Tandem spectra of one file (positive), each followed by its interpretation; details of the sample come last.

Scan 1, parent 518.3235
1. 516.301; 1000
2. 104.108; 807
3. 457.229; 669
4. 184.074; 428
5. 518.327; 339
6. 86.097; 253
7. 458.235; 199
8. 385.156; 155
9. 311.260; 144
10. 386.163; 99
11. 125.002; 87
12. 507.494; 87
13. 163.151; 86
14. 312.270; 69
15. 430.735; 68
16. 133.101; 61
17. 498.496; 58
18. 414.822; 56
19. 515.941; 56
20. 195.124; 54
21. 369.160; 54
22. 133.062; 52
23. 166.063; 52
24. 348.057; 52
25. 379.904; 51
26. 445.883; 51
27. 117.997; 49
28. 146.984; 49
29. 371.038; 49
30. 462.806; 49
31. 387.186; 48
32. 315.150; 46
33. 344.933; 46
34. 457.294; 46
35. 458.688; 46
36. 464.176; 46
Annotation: C26H49NO7P+; most likely C26H48NO7P as [M+H]+. No structure assigned. RT 470 s.

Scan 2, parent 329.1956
1. 181.051; 1000 = C9H9O4+
2. 109.066; 367 = C7H9O+
3. 199.063; 241
4. 153.056; 210 = C8H9O3+
5. 255.123; 155
6. 182.053; 133
7. 137.061; 87 = C8H9O2+
8. 125.062; 54
9. 256.128; 52
10. 135.045; 45 = C8H7O2+
11. 81.072; 41
Annotation: Tentative composition C17H29O6+. Another ion of the same compound would help confirm this. Estimated probability 0.73. RT 471 s.

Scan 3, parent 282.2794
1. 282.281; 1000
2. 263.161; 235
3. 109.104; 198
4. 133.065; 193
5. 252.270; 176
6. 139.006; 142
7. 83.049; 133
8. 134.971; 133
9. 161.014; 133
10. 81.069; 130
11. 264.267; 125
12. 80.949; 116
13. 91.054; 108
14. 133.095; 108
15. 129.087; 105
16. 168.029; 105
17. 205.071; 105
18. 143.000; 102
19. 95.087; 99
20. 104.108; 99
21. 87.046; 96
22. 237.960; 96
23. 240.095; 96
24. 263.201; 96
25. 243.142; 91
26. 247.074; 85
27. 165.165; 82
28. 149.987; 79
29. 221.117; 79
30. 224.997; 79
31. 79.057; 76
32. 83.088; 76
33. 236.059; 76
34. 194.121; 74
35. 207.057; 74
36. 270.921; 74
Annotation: Tentative composition C18H36NO+. RT 473 s.

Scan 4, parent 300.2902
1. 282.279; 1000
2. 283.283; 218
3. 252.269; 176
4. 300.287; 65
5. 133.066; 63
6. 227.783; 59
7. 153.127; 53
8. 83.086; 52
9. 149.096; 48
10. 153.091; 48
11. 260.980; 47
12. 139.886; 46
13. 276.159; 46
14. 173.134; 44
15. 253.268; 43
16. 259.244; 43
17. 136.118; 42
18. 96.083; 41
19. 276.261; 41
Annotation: The ion is C18H38NO2+. RT 474 s.

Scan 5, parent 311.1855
1. 181.052; 1000 = C9H9O4+
2. 109.066; 783 = C7H9O+
3. 125.060; 276 = C7H9O2+
4. 255.118; 178
5. 153.057; 158 = C8H9O3+
6. 86.975; 151
7. 201.097; 148
8. 219.135; 141
9. 199.063; 135
10. 181.081; 132
11. 248.125; 132
12. 224.010; 122
13. 99.043; 115
14. 257.002; 115
15. 238.090; 112
16. 270.991; 112
17. 216.871; 109
18. 225.127; 105
19. 309.207; 102
20. 121.925; 99
21. 216.095; 99
22. 217.079; 99
23. 246.897; 99
24. 81.066; 95
25. 135.045; 95 = C8H7O2+
26. 299.114; 95
27. 155.001; 92
28. 165.029; 92
29. 179.078; 89
30. 80.950; 82
31. 157.015; 82 = C6H5O5+
32. 182.060; 82
33. 251.092; 76
34. 223.844; 69
35. 197.012; 66
36. 277.180; 66
Annotation: Tentative composition C17H27O5+. Estimated probability 0.77. RT 475 s.

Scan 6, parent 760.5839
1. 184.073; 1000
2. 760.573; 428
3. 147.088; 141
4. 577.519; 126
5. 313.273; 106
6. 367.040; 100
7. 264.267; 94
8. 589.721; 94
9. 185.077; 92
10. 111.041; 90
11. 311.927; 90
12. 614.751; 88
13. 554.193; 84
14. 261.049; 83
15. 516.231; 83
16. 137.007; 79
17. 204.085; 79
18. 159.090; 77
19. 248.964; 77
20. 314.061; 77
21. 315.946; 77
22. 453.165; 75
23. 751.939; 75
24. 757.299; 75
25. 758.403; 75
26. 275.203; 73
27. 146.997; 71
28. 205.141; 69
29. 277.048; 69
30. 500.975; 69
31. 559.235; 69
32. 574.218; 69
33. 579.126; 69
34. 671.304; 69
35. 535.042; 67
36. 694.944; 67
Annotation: The ion is C42H83NO8P+. RT 476 s.

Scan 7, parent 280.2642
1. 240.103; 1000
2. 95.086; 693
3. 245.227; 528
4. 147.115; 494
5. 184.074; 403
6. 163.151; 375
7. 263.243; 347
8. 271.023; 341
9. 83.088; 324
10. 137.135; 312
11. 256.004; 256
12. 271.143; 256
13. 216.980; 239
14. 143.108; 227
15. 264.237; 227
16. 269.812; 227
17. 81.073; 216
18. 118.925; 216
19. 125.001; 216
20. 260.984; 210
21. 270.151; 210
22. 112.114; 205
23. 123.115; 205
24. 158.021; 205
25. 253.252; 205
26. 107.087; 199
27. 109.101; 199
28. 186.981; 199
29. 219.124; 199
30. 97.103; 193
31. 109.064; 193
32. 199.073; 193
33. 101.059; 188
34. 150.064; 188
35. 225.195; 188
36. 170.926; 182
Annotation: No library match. Formula: undetermined. By mass alone: 107.087 C8H11+, 95.086 C7H11+. RT 477 s.

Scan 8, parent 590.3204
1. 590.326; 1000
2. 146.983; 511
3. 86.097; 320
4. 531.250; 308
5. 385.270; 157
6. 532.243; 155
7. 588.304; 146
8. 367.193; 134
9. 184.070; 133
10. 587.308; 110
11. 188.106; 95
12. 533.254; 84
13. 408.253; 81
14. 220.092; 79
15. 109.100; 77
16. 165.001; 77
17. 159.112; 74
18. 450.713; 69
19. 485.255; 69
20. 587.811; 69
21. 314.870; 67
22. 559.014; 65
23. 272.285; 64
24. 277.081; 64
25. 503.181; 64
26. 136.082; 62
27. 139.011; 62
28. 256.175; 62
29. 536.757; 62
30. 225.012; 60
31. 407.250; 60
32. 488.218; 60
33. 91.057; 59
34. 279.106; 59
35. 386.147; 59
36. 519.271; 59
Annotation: Tentative composition C30H50NNaO7P+. This scan alone may not settle the call. RT 483 s.

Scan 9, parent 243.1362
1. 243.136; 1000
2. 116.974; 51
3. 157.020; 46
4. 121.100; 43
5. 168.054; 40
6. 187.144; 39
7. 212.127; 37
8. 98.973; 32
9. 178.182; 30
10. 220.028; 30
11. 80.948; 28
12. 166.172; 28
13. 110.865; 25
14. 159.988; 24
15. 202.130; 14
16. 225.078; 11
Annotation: Tentative composition C14H20NaO2+. Another ion of the same compound would help confirm this. RT 484 s.

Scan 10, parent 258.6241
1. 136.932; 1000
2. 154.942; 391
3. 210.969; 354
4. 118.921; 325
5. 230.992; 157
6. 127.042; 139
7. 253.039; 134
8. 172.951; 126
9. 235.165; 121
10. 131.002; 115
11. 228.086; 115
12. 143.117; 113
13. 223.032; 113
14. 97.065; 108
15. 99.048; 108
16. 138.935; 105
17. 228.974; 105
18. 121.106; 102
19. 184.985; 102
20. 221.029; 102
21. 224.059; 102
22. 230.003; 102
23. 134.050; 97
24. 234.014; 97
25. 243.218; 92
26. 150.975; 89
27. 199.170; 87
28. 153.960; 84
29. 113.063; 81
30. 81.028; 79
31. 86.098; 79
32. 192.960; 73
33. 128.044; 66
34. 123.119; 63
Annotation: Likely inorganic or metal-containing ion. This scan alone may not settle the call. Estimated probability 0.78. RT 484 s.

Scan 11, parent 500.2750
1. 361.275; 1000 = C21H38NaO3+
2. 500.277; 459 = C23H44NNaO7P+ precursor
3. 484.279; 240
4. 457.233; 195
5. 362.272; 134 = C22H36NO3+
6. 269.226; 89
7. 287.240; 83
8. 330.288; 76
9. 459.231; 76
10. 485.282; 76
11. 95.086; 68 = C7H11+
12. 331.283; 66
13. 129.053; 66 = C4H10NaO3+
14. 142.026; 55
15. 216.062; 54
16. 337.272; 53 = C19H38NaO3+
17. 94.073; 51
18. 458.237; 51
19. 124.015; 49
20. 133.101; 47 = C10H13+
21. 473.198; 46
22. 154.943; 44
23. 173.022; 43
24. 440.220; 43 = C20H36NNaO6P+ (C3H8O lost)
25. 288.254; 40
Annotation: Tentatively the lipid LPE 18:2 (C23H44NO7P, [M+Na]+). Another ion of the same compound would help confirm this. Estimated probability 0.67. RT 484 s.

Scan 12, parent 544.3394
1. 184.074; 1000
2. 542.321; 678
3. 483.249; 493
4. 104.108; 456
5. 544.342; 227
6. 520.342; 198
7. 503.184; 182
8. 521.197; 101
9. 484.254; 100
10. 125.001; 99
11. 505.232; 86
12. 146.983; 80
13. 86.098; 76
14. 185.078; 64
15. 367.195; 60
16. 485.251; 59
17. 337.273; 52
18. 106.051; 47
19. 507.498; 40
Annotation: Tentatively the lipid LPC 20:4 (C28H50NO7P, [M+H]+). RT 485 s.

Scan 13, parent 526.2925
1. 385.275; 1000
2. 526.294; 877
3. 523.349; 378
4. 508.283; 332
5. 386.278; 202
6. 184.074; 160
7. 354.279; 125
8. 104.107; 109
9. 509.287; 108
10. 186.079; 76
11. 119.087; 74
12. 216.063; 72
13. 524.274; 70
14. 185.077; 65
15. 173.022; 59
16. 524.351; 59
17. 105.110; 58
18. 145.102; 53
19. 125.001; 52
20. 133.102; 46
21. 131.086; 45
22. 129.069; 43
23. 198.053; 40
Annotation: The ion is C27H45NO7P+. RT 486 s.

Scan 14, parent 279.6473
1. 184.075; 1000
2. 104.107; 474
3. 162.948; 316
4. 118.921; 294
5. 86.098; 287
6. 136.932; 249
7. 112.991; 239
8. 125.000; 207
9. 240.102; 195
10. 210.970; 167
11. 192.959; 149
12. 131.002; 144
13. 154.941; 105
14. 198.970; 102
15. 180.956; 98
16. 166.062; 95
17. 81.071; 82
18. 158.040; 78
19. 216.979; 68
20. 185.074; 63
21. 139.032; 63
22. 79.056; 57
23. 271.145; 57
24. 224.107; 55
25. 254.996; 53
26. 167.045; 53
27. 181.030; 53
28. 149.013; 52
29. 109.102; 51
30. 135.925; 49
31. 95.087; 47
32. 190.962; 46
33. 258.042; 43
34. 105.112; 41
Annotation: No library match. Formula: undetermined. RT 486 s.

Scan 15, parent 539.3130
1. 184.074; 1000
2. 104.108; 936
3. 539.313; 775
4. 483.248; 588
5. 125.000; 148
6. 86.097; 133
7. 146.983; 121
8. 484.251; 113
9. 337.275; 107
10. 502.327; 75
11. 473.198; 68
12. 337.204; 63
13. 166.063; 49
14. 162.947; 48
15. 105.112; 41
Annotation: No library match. Formula: undetermined. By mass alone: 104.108 C5H14NO+, 86.097 C5H12N+. RT 487 s.

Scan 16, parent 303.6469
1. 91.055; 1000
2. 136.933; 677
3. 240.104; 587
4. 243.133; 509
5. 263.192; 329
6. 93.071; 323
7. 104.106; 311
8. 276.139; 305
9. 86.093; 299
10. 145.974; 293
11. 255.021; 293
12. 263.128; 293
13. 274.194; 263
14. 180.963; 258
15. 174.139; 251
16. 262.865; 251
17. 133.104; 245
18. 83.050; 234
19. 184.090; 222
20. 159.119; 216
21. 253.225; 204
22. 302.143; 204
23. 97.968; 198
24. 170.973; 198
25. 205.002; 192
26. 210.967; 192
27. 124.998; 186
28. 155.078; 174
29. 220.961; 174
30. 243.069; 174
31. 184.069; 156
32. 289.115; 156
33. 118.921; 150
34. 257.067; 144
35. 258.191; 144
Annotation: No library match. Formula: undetermined. By mass alone: 93.071 C7H9+, 91.055 C7H7+, 83.050 C5H7O+. RT 492 s.

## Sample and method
Source: Mus musculus
Mass spectrometer: maXis 4G
Preparation in this study: Plasma extracted with 100% methanol, lyophilized, resuspended in 50:50 methanol:water; undiluted and 10x dilution injected; LC-MS/MS on maXis 4G qTOF.
Run details: dose: undiluted; material: portal vein blood plasma; extract: methanol; setting: specific-pathogen-free
Dataset: GF vs SPF murine portal peripheral blood
